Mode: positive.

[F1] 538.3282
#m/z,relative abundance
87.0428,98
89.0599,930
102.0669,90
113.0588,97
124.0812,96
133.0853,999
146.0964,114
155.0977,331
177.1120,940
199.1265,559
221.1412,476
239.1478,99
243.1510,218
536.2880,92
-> Low-mass fragments fit 146.0964 C10H12N+, 89.0599 C4H9O2+. Commonly read as 89.0599 (polyethylene glycol unit), though other structures fit. Elutes at 202 s.

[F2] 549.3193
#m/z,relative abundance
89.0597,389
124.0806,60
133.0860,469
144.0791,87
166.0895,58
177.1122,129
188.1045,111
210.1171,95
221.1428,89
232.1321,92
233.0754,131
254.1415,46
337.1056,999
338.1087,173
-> Low-mass fragments fit 133.0860 C6H13O3+, 89.0597 C4H9O2+. Commonly read as 133.0860 (polyethylene glycol unit), 89.0597 (polyethylene glycol unit), though other structures fit. Elutes at 202 s.

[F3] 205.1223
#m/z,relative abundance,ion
107.0488,46,C7H7O+
117.0708,96,C9H9+
119.0886,102,
131.0824,43,
139.1152,36,
142.1556,33,
147.0812,43,C10H11O+
159.1168,427,C12H15+
160.1233,96,
163.0758,999,C10H11O2+
164.0770,45,
177.0672,36,
177.0904,145,C11H13O2+
205.1222,847,C13H17O2+ precursor
-> Best ion formula, uncertain: C13H17O2+. A better scan would help confirm this. Confidence 0.83. Elutes at 202 s.

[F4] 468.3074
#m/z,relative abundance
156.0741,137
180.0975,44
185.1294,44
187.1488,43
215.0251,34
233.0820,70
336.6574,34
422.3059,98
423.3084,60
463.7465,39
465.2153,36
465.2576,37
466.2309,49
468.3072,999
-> Best ion formula, uncertain: C24H42N3O6+. A better scan would help confirm this. Elutes at 203 s.

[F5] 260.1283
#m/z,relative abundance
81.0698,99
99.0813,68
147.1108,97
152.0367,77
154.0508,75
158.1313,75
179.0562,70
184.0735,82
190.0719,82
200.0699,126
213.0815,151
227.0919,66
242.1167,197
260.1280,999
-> Losses from the precursor: H2O to 242.1167. Low-mass fragments fit 81.0698 C6H9+. Elutes at 204 s.

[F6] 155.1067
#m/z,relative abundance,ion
81.0676,49,
85.0277,162,C4H5O2+
91.0554,38,
93.0689,116,
95.0851,406,C7H11+
99.0451,56,
99.0783,91,
101.0593,59,C5H9O2+
105.0318,53,
109.1008,528,C8H13+
113.0597,74,C6H9O2+
119.0841,130,
137.0953,292,C9H13O+
155.1060,999,C9H15O2+ precursor
-> Ion C9H15O2+, likely [M+H]+ of C9H14O2; structure open. Likely class: Lactones. A better scan would help confirm this. Confidence 0.92. Elutes at 204 s.
Chance of each structure for C9H14O2 [M+H]+: Octahydrocoumarin, trans-(-)-, O=C1CCC2CCCCC2O1 0.30; 5-pent-1-enyloxolan-2-one, CCCC=CC1CCC(=O)O1 0.16; 5-(3-methylbut-1-enyl)oxolan-2-one, CC(C)C=CC1CCC(=O)O1 0.04; 5-(2,2-dimethylcyclopropyl)oxolan-2-one, CC1(C)CC1C1CCC(=O)O1 0.03; none of these 0.47

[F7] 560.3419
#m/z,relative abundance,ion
80.0562,143,
87.0469,143,
89.0598,682,C4H9O2+
102.0677,205,
117.0908,126,C6H13O2+
133.0856,999,C6H13O3+
146.0967,123,C10H12N+
155.1008,170,
177.1126,611,C8H17O4+
199.1258,282,
221.1384,318,C10H21O5+
243.1511,277,
265.1610,176,
337.1051,599,
-> Best ion formula, uncertain: C28H50NO10+. A better scan would help confirm this. Confidence 0.81. Elutes at 204 s.

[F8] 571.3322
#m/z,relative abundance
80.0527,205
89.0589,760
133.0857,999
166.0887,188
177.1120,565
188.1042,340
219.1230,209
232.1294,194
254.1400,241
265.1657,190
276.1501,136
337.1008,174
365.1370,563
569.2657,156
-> Best ion formula, uncertain: C26H51O13+. Elutes at 204 s.

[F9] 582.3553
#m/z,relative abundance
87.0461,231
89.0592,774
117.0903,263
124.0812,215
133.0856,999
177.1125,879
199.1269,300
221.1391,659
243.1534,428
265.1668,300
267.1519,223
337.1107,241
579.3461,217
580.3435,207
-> Low-mass fragments fit 133.0856 C6H13O3+, 89.0592 C4H9O2+. Commonly read as 133.0856 (polyethylene glycol unit), 89.0592 (polyethylene glycol unit), though other structures fit. Elutes at 206 s.

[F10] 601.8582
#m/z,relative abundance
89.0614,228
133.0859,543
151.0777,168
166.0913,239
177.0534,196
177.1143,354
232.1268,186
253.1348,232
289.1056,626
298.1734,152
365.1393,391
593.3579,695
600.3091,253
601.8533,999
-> Low-mass fragments fit 133.0859 C6H13O3+. Commonly read as 133.0859 (polyethylene glycol unit), though other structures fit. Elutes at 206 s.

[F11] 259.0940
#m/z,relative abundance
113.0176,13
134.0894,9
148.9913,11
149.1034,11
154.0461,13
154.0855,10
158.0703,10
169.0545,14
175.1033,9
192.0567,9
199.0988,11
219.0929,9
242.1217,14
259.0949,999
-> The ion is C13H16NaO4+. This ion alone may not settle the call. Elutes at 207 s.

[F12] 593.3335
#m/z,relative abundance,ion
164.0707,38,
211.1235,60,C14H15N2+
225.1386,40,
271.1437,29,
285.1599,108,C17H21N2O2+
343.1658,999,C19H23N2O4+
344.1722,668,C19H24N2O4+•
345.1755,132,
466.2334,32,
467.2415,35,
468.2495,111,C26H34N3O5+
469.2555,73,
591.3181,504,
593.3335,858,C33H45N4O6+ precursor
-> Ion C33H45N4O6+, likely [M+H]+ of C33H44N4O6; structure open. Likely class: Tetrapyrroles and derivatives. Confidence 0.86. Elutes at 208 s.
Chance of each structure for C33H44N4O6 [M+H]+: CCC1=C(C)C(=O)NC1CC1=NC(=Cc2[nH]c(CC3NC(=O)C(CC)C3C)c(C)c2CCC(=O)O)C(CCC(=O)O)=C1C (in silico) 0.12; CCC=C(C)C(Cc1[nH]c(C=C2N=C(CC3NC(=O)C(C)=C3CC)C(C)=C2CCC(=O)O)c(CCC(=O)O)c1C)NC=O 0.04; none of these 0.84

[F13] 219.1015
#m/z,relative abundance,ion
115.0508,27,
117.0696,66,C9H9+
131.0872,25,
145.0660,33,
145.1014,212,C11H13+
155.0855,166,C12H11+
156.0899,30,
158.0715,25,
163.0759,170,C10H11O2+
173.0958,353,C12H13O+
174.1000,67,
191.1055,144,
192.1105,23,
219.1019,999,C13H15O3+ precursor
-> The ion is C13H15O3+. Likely class: Phenylpropanoic acids. Confidence 1.00. Elutes at 208 s.
Chance of each structure for C13H16O4 [M+H-H2O]+: Ibuprofen carboxy acid, CC(Cc1ccc(C(C)C(=O)O)cc1)C(=O)O 0.30; none of these 0.70

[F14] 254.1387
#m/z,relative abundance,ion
117.0712,136,
138.1322,82,
145.1000,382,
146.1060,73,
149.0558,67,
155.0860,109,C12H11+
163.0762,474,C10H11O2+
173.0934,97,
181.0828,76,
191.1065,999,C12H15O2+
212.1545,71,
219.1033,527,
220.1011,183,
254.1385,275,C13H20NO4+ precursor
-> Best ion formula, uncertain: C13H20NO4+. A better scan would help confirm this. Confidence 0.78. Elutes at 208 s.

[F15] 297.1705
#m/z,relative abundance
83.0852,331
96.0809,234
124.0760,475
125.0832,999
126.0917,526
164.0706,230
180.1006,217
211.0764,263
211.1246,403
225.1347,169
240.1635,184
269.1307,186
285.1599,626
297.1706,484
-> Low-mass fragments fit 126.0917 C7H12NO+, 124.0760 C7H10NO+, 96.0809 C6H10N+, 83.0852 C6H11+. Elutes at 209 s.

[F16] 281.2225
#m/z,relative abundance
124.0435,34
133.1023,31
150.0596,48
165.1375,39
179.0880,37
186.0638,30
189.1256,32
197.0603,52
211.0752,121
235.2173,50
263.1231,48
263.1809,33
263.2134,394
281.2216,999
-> Best ion formula, uncertain: C16H29N2O2+. Elutes at 209 s.

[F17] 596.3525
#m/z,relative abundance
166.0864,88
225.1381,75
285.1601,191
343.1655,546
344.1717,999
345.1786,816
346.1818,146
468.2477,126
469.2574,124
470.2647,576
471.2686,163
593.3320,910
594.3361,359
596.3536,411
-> Best ion formula, uncertain: C33H47N4O6+. The selected precursor is its M+1 isotope peak. Elutes at 210 s.

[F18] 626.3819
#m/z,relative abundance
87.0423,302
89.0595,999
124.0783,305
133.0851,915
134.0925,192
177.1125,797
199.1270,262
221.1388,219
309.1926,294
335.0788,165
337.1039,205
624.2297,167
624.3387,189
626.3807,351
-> Low-mass fragments fit 89.0595 C4H9O2+. Commonly read as 89.0595 (polyethylene glycol unit), though other structures fit. Elutes at 210 s.

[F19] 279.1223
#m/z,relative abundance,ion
105.0703,39,
113.0604,242,C6H9O2+
119.0852,55,C9H11+
131.0500,130,C9H7O+
149.0591,999,C9H9O2+
150.0627,114,
153.0890,42,
159.1189,48,
243.1019,39,
260.1289,53,
261.1117,416,C15H17O4+
262.1186,90,
263.2080,85,
279.1229,740,C15H19O5+ precursor
-> The ion is C15H19O5+. A better scan would help confirm this. Confidence 0.96. Elutes at 211 s.

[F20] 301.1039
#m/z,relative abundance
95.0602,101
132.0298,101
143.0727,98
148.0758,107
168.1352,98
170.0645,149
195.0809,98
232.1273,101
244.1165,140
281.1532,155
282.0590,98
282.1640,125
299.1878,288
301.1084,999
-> Low-mass fragments fit 95.0602 C5H7N2+. Elutes at 211 s.

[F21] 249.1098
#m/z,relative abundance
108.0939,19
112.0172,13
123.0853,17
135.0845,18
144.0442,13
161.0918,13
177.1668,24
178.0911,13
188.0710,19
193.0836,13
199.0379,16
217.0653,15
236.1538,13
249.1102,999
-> Best ion formula, uncertain: C12H18NaO4+. A better scan would help confirm this. Elutes at 211 s.

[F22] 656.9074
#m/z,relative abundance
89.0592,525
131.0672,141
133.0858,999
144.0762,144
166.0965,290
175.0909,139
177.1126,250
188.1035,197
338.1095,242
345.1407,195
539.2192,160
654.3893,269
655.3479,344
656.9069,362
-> Low-mass fragments fit 144.0762 C5H10N3O2+, 133.0858 C6H13O3+, 89.0592 C4H9O2+. Commonly read as 133.0858 (polyethylene glycol unit), 89.0592 (polyethylene glycol unit), though other structures fit. Elutes at 212 s.

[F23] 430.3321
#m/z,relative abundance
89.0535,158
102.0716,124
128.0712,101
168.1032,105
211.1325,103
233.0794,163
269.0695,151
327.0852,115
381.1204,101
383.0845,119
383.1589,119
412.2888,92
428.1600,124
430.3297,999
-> Best ion formula, uncertain: C27H44NO3+. Elutes at 213 s.

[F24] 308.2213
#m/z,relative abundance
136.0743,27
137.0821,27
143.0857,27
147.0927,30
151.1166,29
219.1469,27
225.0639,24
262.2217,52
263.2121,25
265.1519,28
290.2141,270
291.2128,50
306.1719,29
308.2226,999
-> The ion is C18H30NO3+. A better scan would help confirm this. Elutes at 214 s.

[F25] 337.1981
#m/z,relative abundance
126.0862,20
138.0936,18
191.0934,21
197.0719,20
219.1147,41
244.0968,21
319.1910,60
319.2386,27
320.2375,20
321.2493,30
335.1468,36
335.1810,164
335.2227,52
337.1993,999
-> Best ion formula, uncertain: C15H25N6O3+. A better scan would help confirm this. Elutes at 214 s.

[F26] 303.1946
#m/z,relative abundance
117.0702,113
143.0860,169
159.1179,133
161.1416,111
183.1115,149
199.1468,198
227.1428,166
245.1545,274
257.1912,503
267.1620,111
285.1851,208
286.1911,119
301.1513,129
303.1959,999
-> The ion is C19H27O3+. A better scan would help confirm this. Elutes at 215 s.

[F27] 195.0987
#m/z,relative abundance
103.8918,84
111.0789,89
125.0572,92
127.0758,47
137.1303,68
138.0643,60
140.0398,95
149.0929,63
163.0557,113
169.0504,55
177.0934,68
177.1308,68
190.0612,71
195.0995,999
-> Best ion formula, uncertain: C9H16NaO3+. A better scan would help confirm this. Elutes at 215 s.

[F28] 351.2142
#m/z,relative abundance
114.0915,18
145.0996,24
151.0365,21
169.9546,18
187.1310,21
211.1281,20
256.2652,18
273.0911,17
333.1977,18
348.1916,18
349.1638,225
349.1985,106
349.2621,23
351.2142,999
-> Best ion formula, uncertain: C18H32NaO5+. A better scan would help confirm this. Elutes at 217 s.

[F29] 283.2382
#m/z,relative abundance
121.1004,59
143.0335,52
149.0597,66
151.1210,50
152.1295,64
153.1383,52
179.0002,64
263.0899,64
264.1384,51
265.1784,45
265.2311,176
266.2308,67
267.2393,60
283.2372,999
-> Best ion formula, uncertain: C16H31N2O2+. A better scan would help confirm this. Elutes at 217 s.

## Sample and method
Organism or sample type: Homo sapiens
Instrument: maXis
Preparation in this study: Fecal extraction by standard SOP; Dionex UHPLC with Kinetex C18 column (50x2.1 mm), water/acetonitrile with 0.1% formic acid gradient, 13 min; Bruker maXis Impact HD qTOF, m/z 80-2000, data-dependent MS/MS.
Run details: material: feces
Data set: Danone fermentation study
Repository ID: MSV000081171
